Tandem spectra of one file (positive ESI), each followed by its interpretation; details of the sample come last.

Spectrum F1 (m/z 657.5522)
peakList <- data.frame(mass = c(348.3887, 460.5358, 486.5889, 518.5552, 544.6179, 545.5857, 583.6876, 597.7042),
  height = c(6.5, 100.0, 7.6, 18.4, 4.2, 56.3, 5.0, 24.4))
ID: Reads as inorganic or metal-containing ion. It comes off at 22.8 min.

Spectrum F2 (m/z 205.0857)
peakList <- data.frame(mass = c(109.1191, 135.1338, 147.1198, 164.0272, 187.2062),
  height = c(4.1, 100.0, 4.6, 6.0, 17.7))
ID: Composition C12H13O3+; not identified further. A better scan would help confirm this. Much of the strong signal is not assigned to this ion. It comes off at 22.9 min.

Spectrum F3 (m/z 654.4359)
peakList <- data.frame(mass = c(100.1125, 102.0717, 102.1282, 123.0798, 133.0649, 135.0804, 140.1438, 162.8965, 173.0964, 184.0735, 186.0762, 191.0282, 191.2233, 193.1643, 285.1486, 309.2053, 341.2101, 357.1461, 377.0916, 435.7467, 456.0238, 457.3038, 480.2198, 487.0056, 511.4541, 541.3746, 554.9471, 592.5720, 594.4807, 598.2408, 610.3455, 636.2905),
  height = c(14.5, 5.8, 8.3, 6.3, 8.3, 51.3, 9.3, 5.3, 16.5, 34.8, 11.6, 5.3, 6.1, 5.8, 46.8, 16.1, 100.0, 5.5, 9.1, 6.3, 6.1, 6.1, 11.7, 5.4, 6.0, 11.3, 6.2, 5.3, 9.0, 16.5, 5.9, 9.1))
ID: Small ions: 140.1438 C9H18N+, 102.1282 C6H16N+, 100.1125 C6H14N+. Tentative formulas, best first: C39H60NO7+, score 0.14. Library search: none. It comes off at 22.9 min.

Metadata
Source: Homo sapiens
Instrument: LTQ Orbitrap Velos
Preparation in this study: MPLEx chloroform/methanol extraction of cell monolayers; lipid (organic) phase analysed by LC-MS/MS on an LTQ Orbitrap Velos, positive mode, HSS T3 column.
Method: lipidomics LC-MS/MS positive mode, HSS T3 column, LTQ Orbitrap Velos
Treatment: mock infection
Material: primary human airway epithelial cells
Time: 36 h
Dataset: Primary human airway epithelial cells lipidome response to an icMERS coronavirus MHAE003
